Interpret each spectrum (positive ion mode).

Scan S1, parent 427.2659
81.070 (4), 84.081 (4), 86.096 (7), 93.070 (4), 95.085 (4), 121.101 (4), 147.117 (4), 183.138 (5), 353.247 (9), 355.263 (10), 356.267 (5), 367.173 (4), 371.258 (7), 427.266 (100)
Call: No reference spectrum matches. No confident formula. By mass alone: 147.117 C11H15+, 121.101 C9H13+, 95.085 C7H11+, 93.070 C7H9+, 86.096 C5H12N+, 84.081 C5H10N+, 81.070 C6H9+. Commonly read as 86.096 (leucine or isoleucine immonium), 84.081 (lysine or pipecolate immonium), though other structures fit. Eluted at 258 s.

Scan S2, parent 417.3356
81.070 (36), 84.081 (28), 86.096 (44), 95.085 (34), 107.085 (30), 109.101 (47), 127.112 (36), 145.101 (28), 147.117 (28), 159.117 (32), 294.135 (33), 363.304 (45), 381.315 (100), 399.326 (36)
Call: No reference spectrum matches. No confident formula. Mass differences fit H2O to 399.326, 2 H2O to 381.315, 3 H2O to 363.304. By mass alone: 159.117 C12H15+, 147.117 C11H15+, 145.101 C11H13+, 127.112 C8H15O+, 109.101 C8H13+, 107.085 C8H11+, 95.085 C7H11+, 86.096 C5H12N+, 84.081 C5H10N+, 81.070 C6H9+. Commonly read as 86.096 (leucine or isoleucine immonium), 84.081 (lysine or pipecolate immonium), though other structures fit. Eluted at 259 s.

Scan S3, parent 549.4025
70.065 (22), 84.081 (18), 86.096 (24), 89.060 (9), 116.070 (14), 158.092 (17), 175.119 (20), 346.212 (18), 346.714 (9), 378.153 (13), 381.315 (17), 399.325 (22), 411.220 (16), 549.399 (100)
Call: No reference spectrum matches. No confident formula. By mass alone: 158.092 C6H12N3O2+, 116.070 C5H10NO2+, 89.060 C4H9O2+, 86.096 C5H12N+, 84.081 C5H10N+, 70.065 C4H8N+. Commonly read as 89.060 (polyethylene glycol unit), 86.096 (leucine or isoleucine immonium), 84.081 (lysine or pipecolate immonium), though other structures fit. Eluted at 259 s.

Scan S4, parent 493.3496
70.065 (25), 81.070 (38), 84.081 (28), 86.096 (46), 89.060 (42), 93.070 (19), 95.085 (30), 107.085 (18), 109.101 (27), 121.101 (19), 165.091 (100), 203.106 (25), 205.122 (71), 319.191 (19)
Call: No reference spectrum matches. No confident formula. By mass alone: 121.101 C9H13+, 109.101 C8H13+, 107.085 C8H11+, 95.085 C7H11+, 93.070 C7H9+, 89.060 C4H9O2+, 86.096 C5H12N+, 84.081 C5H10N+, 81.070 C6H9+, 70.065 C4H8N+. Commonly read as 89.060 (polyethylene glycol unit), 86.096 (leucine or isoleucine immonium), 84.081 (lysine or pipecolate immonium), though other structures fit. Eluted at 260 s.

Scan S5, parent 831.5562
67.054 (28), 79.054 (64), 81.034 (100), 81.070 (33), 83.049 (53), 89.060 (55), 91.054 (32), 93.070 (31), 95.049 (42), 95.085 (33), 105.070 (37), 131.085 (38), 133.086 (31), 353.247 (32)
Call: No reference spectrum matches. No confident formula. By mass alone: 133.086 C6H13O3+, 131.085 C10H11+, 105.070 C8H9+, 95.085 C7H11+, 95.049 C6H7O+, 93.070 C7H9+, 91.054 C7H7+, 89.060 C4H9O2+, 83.049 C5H7O+, 81.070 C6H9+, 81.034 C5H5O+, 79.054 C6H7+, 67.054 C5H7+. Commonly read as 133.086 (polyethylene glycol unit), 91.054 (benzyl or tropylium), 89.060 (polyethylene glycol unit), though other structures fit. Eluted at 262 s.

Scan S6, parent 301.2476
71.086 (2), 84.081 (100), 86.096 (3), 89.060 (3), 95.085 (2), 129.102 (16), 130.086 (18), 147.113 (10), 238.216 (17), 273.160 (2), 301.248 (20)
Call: Tentatively Lys-C10:0, CCCCCCCCCC(=O)NC(CCCCN)C(=O)O (C16H32N2O3, [M+H]+). Likely class: Carboxylic acids and derivatives. Eluted at 262 s.
Structure candidates for C16H32N2O3 [M+H]+, most likely first: Lys-C10:0, CCCCCCCCCC(=O)NC(CCCCN)C(=O)O 0.51; C10:0 N-Acyl Lysine, CCCCCCCCCC(=O)NCCCCC(N)C(=O)O 0.04; none of these 0.45
Peak formulas, by exact mass: 301.248: C16H33N2O3+ precursor; 238.216: C15H28NO+ loss of CH5NO2; 147.113: C6H15N2O2+; 130.086: C6H12NO2+; 129.102: C6H13N2O+; 84.081: C5H10N+

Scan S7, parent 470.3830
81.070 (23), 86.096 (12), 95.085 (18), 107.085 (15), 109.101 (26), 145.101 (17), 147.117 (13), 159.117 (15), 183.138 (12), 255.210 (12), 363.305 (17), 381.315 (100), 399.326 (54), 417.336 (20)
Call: Likely 5beta-cholestane-3alpha,7alpha,12alpha,24,26-pentol, CC(CO)C(O)CCC(C)C1CCC2C3C(O)CC4CC(O)CCC4(C)C3CC(O)C12C or a close isomer (C27H48O5, [M+NH4]+). Eluted at 263 s.
Structure candidates for C27H48O5 [M+NH4]+, most likely first: 5beta-Bufol, CC(CCCC(C)(O)CO)C1CCC2C3C(O)CC4CC(O)CCC4(C)C3CC(O)C12C 0.18; 5b-Cholestane-3a,7a,12a,23R,25-pentol, CC(CC(O)CC(C)(C)O)C1CCC2C3C(O)CC4CC(O)CCC4(C)C3CC(O)C12C 0.11; 5b-Cholestane-3a,7a,12a,24,25-pentol, CC(CCC(O)C(C)(C)O)C1CCC2C3C(O)CC4CC(O)CCC4(C)C3CC(O)C12C 0.05; 5alpha-cholestan-3beta,6alpha,8beta,15alpha,24S-triol, CC(C)C(O)CCC(C)C1CC(O)C2C1(C)CCC1C3(C)CCC(O)CC3C(O)CC12O 0.05; 5beta-cholestane-3alpha,7alpha,12alpha,24,26-pentol, CC(CO)C(O)CCC(C)C1CCC2C3C(O)CC4CC(O)CCC4(C)C3CC(O)C12C 0.05; none of these 0.56
Peak formulas, by exact mass: 417.336: C27H45O3+ loss of 2 H2O + NH3; 399.326: C27H43O2+ loss of H9NO3; 381.315: C27H41O+ loss of H11NO4; 255.210: C19H27+; 183.138: C11H19O2+; 159.117: C12H15+; 147.117: C11H15+; 145.101: C11H13+; 109.101: C8H13+; 107.085: C8H11+; 95.085: C7H11+; 81.070: C6H9+

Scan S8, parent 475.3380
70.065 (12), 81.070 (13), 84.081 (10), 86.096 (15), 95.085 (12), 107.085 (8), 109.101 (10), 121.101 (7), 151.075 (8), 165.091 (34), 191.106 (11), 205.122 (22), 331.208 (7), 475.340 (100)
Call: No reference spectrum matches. Formula candidates: C24H47N2O7+ 0.17. By mass alone: 121.101 C9H13+, 109.101 C8H13+, 107.085 C8H11+, 95.085 C7H11+, 86.096 C5H12N+, 84.081 C5H10N+, 81.070 C6H9+, 70.065 C4H8N+. Commonly read as 86.096 (leucine or isoleucine immonium), 84.081 (lysine or pipecolate immonium), 70.065 (proline immonium), though other structures fit. Eluted at 264 s.

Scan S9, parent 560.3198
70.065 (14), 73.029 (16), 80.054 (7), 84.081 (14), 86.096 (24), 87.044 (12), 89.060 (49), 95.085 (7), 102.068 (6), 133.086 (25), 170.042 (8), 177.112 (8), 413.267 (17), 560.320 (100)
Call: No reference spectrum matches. Formula candidates: C31H46NO8+ 0.79. If right, neutral C31H45NO8, [M+H]+. Assuming C31H46NO8+: peaks explained: 413.267 C26H37O4+, 95.085 C7H11+, 87.044 C4H7O2+, 86.096 C5H12N+, 84.081 C5H10N+, 73.029 C3H5O2+, 70.065 C4H8N+. Eluted at 264 s.

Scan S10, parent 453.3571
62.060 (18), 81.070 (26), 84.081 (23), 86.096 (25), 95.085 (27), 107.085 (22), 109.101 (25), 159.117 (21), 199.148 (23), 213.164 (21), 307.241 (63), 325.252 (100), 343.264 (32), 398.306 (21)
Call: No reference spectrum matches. No confident formula. By mass alone: 159.117 C12H15+, 109.101 C8H13+, 107.085 C8H11+, 95.085 C7H11+, 86.096 C5H12N+, 84.081 C5H10N+, 81.070 C6H9+, 62.060 C2H8NO+. Commonly read as 86.096 (leucine or isoleucine immonium), 84.081 (lysine or pipecolate immonium), though other structures fit. Eluted at 264 s.

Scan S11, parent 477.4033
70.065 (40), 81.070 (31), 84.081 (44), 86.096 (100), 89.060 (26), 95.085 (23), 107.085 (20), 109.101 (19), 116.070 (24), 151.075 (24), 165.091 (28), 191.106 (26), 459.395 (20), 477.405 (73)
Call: Ion C29H53N2O3+, likely [M+H]+ of C29H52N2O3; structure open. Eluted at 266 s.
Peak formulas, by exact mass: 477.405: C29H53N2O3+ precursor; 459.395: C29H51N2O2+ loss of H2O; 191.106: C12H15O2+; 165.091: C10H13O2+; 151.075: C9H11O2+; 116.070: C5H10NO2+; 109.101: C8H13+; 107.085: C8H11+; 95.085: C7H11+; 86.096: C5H12N+; 84.081: C5H10N+; 81.070: C6H9+; 70.065: C4H8N+

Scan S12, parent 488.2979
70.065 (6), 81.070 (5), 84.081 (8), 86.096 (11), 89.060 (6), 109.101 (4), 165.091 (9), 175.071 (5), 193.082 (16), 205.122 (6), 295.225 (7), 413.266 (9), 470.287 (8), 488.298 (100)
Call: Ion C26H43NNaO6+, likely [M+Na]+ of C26H43NO6; structure open. A better scan would help confirm this. Eluted at 268 s.
Peak formulas, by exact mass: 488.298: C26H43NNaO6+ precursor; 470.287: C26H41NNaO5+ loss of H2O; 413.266: C24H38NaO4+ loss of C2H5NO2; 205.122: C13H17O2+; 165.091: C10H13O2+; 109.101: C8H13+; 86.096: C5H12N+; 84.081: C5H10N+; 81.070: C6H9+; 70.065: C4H8N+

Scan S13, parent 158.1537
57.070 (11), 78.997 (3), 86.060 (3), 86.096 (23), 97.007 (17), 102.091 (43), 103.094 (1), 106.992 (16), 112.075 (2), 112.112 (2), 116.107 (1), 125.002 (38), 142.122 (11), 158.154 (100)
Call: Ion C9H20NO+, likely [M+H]+ of C9H19NO; structure open. Eluted at 268 s.
Peak formulas, by exact mass: 158.154: C9H20NO+ precursor; 142.122: C8H16NO+ loss of CH4; 112.112: C7H14N+ loss of C2H6O; 102.091: C5H12NO+ loss of C4H8; 86.096: C5H12N+ loss of C4H8O; 86.060: C4H8NO+ loss of C5H12; 57.070: C4H9+

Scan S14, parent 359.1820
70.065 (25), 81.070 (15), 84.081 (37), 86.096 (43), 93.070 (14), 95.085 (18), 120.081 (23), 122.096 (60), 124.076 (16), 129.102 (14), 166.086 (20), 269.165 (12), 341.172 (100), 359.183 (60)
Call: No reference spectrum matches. No confident formula. Mass differences fit H2O to 341.172. By mass alone: 124.076 C7H10NO+, 122.096 C8H12N+, 120.081 C8H10N+, 95.085 C7H11+, 93.070 C7H9+, 86.096 C5H12N+, 84.081 C5H10N+, 81.070 C6H9+, 70.065 C4H8N+. Commonly read as 120.081 (phenylalanine immonium), 86.096 (leucine or isoleucine immonium), 84.081 (lysine or pipecolate immonium), though other structures fit. Eluted at 269 s.

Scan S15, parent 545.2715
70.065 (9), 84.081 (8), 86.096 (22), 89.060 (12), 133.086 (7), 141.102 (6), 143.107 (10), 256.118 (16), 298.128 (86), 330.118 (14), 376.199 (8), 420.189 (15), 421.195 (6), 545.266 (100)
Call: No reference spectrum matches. No confident formula. By mass alone: 143.107 C8H15O2+, 141.102 C7H13N2O+, 133.086 C6H13O3+, 89.060 C4H9O2+, 86.096 C5H12N+, 84.081 C5H10N+, 70.065 C4H8N+. Commonly read as 86.096 (leucine or isoleucine immonium), though other structures fit. Eluted at 270 s.

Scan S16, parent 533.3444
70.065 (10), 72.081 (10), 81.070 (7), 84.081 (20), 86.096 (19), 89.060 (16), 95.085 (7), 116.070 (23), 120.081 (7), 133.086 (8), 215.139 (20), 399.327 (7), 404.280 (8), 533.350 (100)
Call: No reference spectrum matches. No confident formula. By mass alone: 133.086 C6H13O3+, 120.081 C8H10N+, 116.070 C5H10NO2+, 95.085 C7H11+, 89.060 C4H9O2+, 86.096 C5H12N+, 84.081 C5H10N+, 81.070 C6H9+, 72.081 C4H10N+, 70.065 C4H8N+. Commonly read as 133.086 (polyethylene glycol unit), 120.081 (phenylalanine immonium), 89.060 (polyethylene glycol unit), though other structures fit. Eluted at 270 s.

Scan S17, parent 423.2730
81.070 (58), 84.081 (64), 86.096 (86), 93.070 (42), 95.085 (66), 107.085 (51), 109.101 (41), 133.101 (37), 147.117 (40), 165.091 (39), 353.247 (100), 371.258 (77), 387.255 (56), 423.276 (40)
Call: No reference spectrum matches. No confident formula. By mass alone: 147.117 C11H15+, 133.101 C10H13+, 109.101 C8H13+, 107.085 C8H11+, 95.085 C7H11+, 93.070 C7H9+, 86.096 C5H12N+, 84.081 C5H10N+, 81.070 C6H9+. Commonly read as 86.096 (leucine or isoleucine immonium), 84.081 (lysine or pipecolate immonium), though other structures fit. Eluted at 270 s.

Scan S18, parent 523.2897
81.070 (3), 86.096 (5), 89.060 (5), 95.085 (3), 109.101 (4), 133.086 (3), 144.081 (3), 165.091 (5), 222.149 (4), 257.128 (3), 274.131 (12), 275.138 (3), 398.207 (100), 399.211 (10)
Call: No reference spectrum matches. No confident formula. By mass alone: 89.060 C4H9O2+, 86.096 C5H12N+. Eluted at 271 s.

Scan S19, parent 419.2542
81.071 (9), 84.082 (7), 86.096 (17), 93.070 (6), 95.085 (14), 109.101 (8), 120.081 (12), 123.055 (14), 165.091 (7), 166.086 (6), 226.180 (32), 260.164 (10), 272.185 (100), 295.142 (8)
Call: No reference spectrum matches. Formula candidates: C23H35N2O5+ 0.18. By mass alone: 123.055 C6H7N2O+, 120.081 C8H10N+, 109.101 C8H13+, 95.085 C7H11+, 93.070 C7H9+, 86.096 C5H12N+. Commonly read as 86.096 (leucine or isoleucine immonium), though other structures fit. Eluted at 272 s.

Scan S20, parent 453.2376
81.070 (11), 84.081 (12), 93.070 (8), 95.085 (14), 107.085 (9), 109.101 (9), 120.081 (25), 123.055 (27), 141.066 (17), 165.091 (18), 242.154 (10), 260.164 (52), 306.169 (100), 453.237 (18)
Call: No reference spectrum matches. Formula candidates: C26H33N2O5+ 0.60. If right, neutral C26H32N2O5, [M+H]+. Assuming C26H33N2O5+: fragments: 306.169 C17H24NO4+, 260.164 C16H22NO2+, 242.154 C16H20NO+, 165.091 C10H13O2+, 141.066 C6H9N2O2+, 123.055 C6H7N2O+, 120.081 C8H10N+, 109.101 C8H13+, 107.085 C8H11+, 95.085 C7H11+, 93.070 C7H9+, 84.081 C5H10N+, 81.070 C6H9+. Eluted at 273 s.

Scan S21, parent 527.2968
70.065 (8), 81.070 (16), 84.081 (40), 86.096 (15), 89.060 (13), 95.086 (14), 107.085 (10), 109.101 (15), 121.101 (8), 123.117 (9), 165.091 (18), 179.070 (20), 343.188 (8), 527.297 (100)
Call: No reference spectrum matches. Formula candidates: C26H43N2O9+ 0.14. By mass alone: 123.117 C9H15+, 121.101 C9H13+, 109.101 C8H13+, 107.085 C8H11+, 95.086 C7H11+, 89.060 C4H9O2+, 86.096 C5H12N+, 84.081 C5H10N+, 81.070 C6H9+, 70.065 C4H8N+. Commonly read as 89.060 (polyethylene glycol unit), 86.096 (leucine or isoleucine immonium), 84.081 (lysine or pipecolate immonium), though other structures fit. Eluted at 278 s.

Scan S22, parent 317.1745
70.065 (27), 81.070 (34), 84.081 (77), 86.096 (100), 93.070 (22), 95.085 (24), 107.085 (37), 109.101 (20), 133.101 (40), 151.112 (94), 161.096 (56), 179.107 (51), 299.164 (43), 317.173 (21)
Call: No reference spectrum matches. No confident formula. Mass differences fit H2O to 299.164. By mass alone: 151.112 C10H15O+, 133.101 C10H13+, 109.101 C8H13+, 107.085 C8H11+, 95.085 C7H11+, 93.070 C7H9+, 86.096 C5H12N+, 84.081 C5H10N+, 81.070 C6H9+, 70.065 C4H8N+. Commonly read as 86.096 (leucine or isoleucine immonium), 84.081 (lysine or pipecolate immonium), 70.065 (proline immonium), though other structures fit. Eluted at 279 s.

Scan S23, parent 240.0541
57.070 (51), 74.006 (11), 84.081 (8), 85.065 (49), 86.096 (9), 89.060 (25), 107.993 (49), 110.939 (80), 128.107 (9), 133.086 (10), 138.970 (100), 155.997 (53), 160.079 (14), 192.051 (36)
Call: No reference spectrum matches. No confident formula. Mass differences fit CH4S to 192.051. By mass alone: 133.086 C6H13O3+, 89.060 C4H9O2+, 86.096 C5H12N+, 85.065 C5H9O+, 84.081 C5H10N+, 57.070 C4H9+. Commonly read as 89.060 (polyethylene glycol unit), though other structures fit. Eluted at 280 s.

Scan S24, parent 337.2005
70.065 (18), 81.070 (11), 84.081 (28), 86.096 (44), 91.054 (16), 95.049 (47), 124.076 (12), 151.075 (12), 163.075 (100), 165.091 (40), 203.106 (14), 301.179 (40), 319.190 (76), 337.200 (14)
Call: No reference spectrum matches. No confident formula. Mass differences fit H2O to 319.190, 2 H2O to 301.179. By mass alone: 124.076 C7H10NO+, 95.049 C6H7O+, 91.054 C7H7+, 86.096 C5H12N+, 84.081 C5H10N+, 81.070 C6H9+, 70.065 C4H8N+. Commonly read as 91.054 (benzyl or tropylium), 86.096 (leucine or isoleucine immonium), 84.081 (lysine or pipecolate immonium), though other structures fit. Eluted at 280 s.

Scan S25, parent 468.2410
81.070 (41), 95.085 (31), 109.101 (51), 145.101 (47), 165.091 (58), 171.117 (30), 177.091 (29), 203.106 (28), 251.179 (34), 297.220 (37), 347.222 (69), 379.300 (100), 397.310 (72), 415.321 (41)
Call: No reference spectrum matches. No confident formula. By mass alone: 171.117 C13H15+, 145.101 C11H13+, 109.101 C8H13+, 95.085 C7H11+, 81.070 C6H9+. Eluted at 282 s.

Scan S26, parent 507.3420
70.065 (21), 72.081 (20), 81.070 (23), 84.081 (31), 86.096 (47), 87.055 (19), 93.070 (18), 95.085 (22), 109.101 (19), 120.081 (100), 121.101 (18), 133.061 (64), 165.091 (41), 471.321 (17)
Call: [M+H]+ of C28H46N2O6; a weak lead is Asn-UDCA, CC(CCC(=O)NC(CC(N)=O)C(=O)O)C1CCC2C3C(O)CC4CC(O)CCC4(C)C3CCC12C or something close to it. Eluted at 282 s.
Structure candidates for C28H46N2O6 [M+H]+, most likely first: Asn-UDCA, CC(CCC(=O)NC(CC(N)=O)C(=O)O)C1CCC2C3C(O)CC4CC(O)CCC4(C)C3CCC12C 0.09; Asn-DCA, CC(CCC(=O)NC(CC(N)=O)C(=O)O)C1CCC2C3CCC4CC(O)CCC4(C)C3CC(O)C12C 0.03; none of these 0.88
Peak formulas, by exact mass: 471.321: C28H43N2O4+ loss of 2 H2O; 165.091: C10H13O2+; 133.061: C4H9N2O3+; 121.101: C9H13+; 120.081: C8H10N+; 109.101: C8H13+; 95.085: C7H11+; 93.070: C7H9+; 87.055: C3H7N2O+; 86.096: C5H12N+; 84.081: C5H10N+; 81.070: C6H9+; 72.081: C4H10N+; 70.065: C4H8N+

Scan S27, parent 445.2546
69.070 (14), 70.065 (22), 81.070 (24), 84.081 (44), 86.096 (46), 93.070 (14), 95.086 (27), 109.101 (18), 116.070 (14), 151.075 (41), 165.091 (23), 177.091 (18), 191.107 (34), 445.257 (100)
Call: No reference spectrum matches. Formula candidates: C21H37N2O8+ 0.51. If right, neutral C21H36N2O8, [M+H]+. Assuming C21H37N2O8+: main product ions: 191.107 C12H15O2+, 177.091 C11H13O2+, 165.091 C10H13O2+, 151.075 C9H11O2+, 116.070 C5H10NO2+, 109.101 C8H13+, 95.086 C7H11+, 93.070 C7H9+, 86.096 C5H12N+, 84.081 C5H10N+, 81.070 C6H9+, 70.065 C4H8N+, 69.070 C5H9+. Eluted at 284 s.

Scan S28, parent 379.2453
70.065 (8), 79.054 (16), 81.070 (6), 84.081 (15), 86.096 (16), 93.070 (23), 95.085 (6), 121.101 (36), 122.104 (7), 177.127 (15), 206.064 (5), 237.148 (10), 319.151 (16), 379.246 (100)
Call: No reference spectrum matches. No confident formula. By mass alone: 121.101 C9H13+, 95.085 C7H11+, 93.070 C7H9+, 86.096 C5H12N+, 84.081 C5H10N+, 81.070 C6H9+, 79.054 C6H7+, 70.065 C4H8N+. Commonly read as 86.096 (leucine or isoleucine immonium), 84.081 (lysine or pipecolate immonium), 70.065 (proline immonium), though other structures fit. Eluted at 286 s.

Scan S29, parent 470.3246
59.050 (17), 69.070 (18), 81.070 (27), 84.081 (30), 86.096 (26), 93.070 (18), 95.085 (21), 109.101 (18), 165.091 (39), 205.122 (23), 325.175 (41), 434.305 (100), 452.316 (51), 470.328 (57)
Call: Best ion formula, uncertain: C29H44NO4+. Eluted at 287 s.
Peak formulas, by exact mass: 470.328: C29H44NO4+ precursor; 452.316: C29H42NO3+ loss of H2O; 434.305: C29H40NO2+ loss of 2 H2O; 205.122: C13H17O2+; 165.091: C10H13O2+; 109.101: C8H13+; 95.085: C7H11+; 93.070: C7H9+; 86.096: C5H12N+; 84.081: C5H10N+; 81.070: C6H9+; 69.070: C5H9+; 59.050: C3H7O+

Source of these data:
Sample origin: Homo sapiens
Mass spectrometer: Q Exactive
Study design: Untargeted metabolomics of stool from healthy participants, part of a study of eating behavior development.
Method: C18 RP-UHPLC, Q Exactive, positive mode
Material: stool
Extract: ethanol-water (9:1)
Clinical group: healthy
Title: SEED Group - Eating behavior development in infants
